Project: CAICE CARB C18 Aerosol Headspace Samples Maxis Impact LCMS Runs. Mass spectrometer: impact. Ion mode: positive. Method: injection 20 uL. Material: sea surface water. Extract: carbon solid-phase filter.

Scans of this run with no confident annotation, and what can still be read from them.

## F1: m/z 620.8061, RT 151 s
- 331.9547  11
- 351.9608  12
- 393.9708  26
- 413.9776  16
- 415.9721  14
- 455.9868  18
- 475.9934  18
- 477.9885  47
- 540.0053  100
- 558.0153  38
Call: Likely inorganic or metal-containing ion.

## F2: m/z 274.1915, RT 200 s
- 131.0611  9 C8H7N2+
- 132.0682  18
- 145.0766  10 C9H9N2+
- 146.0805  9
- 229.1705  30 C15H21N2+ (loss of CH3NO)
- 230.1719  8
- 257.1667  100 C16H21N2O+ (loss of NH3)
- 258.1693  20
- 259.1684  5
- 274.1942  24 C16H24N3O+ precursor
Call: Tentative composition C16H24N3O+.
Chance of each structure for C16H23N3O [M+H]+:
NC(=O)CCCCCCCCc1nc2ccccc2[nH]1 (in silico): 0.16
other: 0.84

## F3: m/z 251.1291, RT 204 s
- 148.0863  12 C8H10N3+
- 173.9599  13
- 210.1072  32
- 220.1769  11
- 221.0856  48
- 234.1029  15 C15H12N3+ (loss of NH3)
- 235.0992  39 C14H11N4+ (loss of CH4)
- 236.1058  100
- 237.1079  11
- 251.1301  46 C15H15N4+ precursor
Call: Likely formula C15H14N4 ([M+H]+, ion C15H15N4+). A better scan would help confirm this.

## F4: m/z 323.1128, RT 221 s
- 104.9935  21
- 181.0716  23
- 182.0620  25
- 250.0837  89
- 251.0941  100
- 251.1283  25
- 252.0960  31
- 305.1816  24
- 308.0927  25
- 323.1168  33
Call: No annotation.

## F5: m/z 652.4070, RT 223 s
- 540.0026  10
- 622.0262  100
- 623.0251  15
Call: Tentative composition C28H62NO15+. A better scan would help confirm this. Some main peaks are unassigned, so the spectrum may be mixed.

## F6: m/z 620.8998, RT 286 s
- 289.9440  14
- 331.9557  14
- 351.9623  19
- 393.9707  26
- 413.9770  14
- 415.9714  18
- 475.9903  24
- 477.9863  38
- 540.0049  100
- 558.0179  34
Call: Likely inorganic or metal-containing ion.

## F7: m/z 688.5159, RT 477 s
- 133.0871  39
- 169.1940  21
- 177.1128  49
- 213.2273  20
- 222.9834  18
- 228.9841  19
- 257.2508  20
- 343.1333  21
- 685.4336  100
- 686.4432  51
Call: Tentative composition C34H74NO12+. Some main peaks are unassigned, so the spectrum may be mixed.

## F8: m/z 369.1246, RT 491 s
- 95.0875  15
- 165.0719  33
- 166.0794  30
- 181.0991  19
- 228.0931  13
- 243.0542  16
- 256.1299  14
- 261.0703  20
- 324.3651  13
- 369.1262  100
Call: Likely formula C21H21O4P ([M+H]+, ion C21H22O4P+).

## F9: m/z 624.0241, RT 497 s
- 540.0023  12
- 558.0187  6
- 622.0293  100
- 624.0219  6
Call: Likely inorganic or metal-containing ion. A better scan would help confirm this.

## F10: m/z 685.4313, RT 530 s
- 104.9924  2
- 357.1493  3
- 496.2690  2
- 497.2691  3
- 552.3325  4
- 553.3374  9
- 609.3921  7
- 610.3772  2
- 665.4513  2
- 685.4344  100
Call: Tentative composition C42H63NaO4P+. Another ion of the same compound would help confirm this.

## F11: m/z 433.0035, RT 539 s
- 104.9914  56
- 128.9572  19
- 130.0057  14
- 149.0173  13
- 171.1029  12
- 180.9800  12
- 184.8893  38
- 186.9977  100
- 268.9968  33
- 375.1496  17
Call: Reads as salt cluster ion (C10H15O10Na6+). A better scan would help confirm this.

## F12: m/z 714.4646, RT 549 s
- 159.0744  27
- 294.0138  13
- 307.1305  100
- 308.1322  23
- 363.1906  14 C19H27N2O5+
- 473.1947  70 C24H29N2O8+
- 474.1976  20
- 498.2593  14 C27H36N3O6+
- 554.3231  16 C31H44N3O6+
- 610.3948  18 C39H52N3O3+
Call: Tentatively Antioxidant 697, CC(C)(C)c1cc(CCC(=O)OCCNC(=O)C(=O)NCCOC(=O)CCc2cc(C(C)(C)C)c(O)c(C(C)(C)C)c2)cc(C(C)(C)C)c1O or a related isomer (C40H60N2O8, [M+NH4]+).
Chance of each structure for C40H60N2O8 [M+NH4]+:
Antioxidant 697, CC(C)(C)c1cc(CCC(=O)OCCNC(=O)C(=O)NCCOC(=O)CCc2cc(C(C)(C)C)c(O)c(C(C)(C)C)c2)cc(C(C)(C)C)c1O: 0.43
other: 0.57

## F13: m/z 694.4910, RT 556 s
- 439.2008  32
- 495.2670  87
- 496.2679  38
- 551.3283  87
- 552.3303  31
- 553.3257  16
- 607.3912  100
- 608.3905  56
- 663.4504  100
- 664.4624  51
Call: Candidate ion formulas, none certain: C36H72NO9S+ (88% of fragment height). Neutral losses: CH5N to 663.4504.

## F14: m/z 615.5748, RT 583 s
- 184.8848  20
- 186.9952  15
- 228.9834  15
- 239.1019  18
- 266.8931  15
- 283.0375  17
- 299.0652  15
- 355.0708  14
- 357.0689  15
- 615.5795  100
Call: Tentative composition C38H76N2NaO2+. Another ion of the same compound would help confirm this. Some main peaks are unassigned, so the spectrum may be mixed.

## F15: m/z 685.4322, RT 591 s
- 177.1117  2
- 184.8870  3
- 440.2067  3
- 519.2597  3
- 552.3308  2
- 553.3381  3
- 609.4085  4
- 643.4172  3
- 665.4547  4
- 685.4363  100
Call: Tentative composition C42H63NaO4P+. Another ion of the same compound would help confirm this.

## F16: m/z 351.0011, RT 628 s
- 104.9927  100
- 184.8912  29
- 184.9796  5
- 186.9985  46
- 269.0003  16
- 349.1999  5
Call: Reads as salt cluster ion (C8H12O8Na5+). A better scan would help confirm this.

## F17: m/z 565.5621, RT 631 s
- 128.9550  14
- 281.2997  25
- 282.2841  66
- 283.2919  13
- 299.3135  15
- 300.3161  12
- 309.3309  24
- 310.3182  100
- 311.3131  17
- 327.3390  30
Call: Tentative composition C36H73N2O2+. A better scan would help confirm this. Some main peaks are unassigned, so the spectrum may be mixed.

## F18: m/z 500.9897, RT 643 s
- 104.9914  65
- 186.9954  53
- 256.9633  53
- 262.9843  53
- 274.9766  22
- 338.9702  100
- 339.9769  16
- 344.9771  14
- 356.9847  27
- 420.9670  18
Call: Candidate ion formulas, none certain: C17H13N2O12S2+ (94% of fragment height).

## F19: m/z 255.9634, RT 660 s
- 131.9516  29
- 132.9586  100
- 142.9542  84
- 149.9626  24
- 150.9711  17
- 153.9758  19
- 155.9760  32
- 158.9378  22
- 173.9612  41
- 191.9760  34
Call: No confident match or formula.
